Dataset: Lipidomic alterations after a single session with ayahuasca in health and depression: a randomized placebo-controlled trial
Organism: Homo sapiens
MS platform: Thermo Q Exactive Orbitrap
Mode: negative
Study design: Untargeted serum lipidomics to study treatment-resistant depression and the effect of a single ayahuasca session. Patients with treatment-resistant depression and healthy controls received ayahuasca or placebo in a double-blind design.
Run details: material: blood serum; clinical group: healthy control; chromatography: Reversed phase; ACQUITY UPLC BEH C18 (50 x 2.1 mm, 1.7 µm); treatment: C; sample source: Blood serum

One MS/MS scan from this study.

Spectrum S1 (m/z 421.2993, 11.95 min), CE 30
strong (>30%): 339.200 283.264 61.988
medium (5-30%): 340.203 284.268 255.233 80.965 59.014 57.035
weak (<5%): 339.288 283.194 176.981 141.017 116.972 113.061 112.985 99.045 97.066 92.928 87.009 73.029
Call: By mass alone: 59.014 C2H3O2-, 57.035 C3H5O-. The spectrum may be mixed.
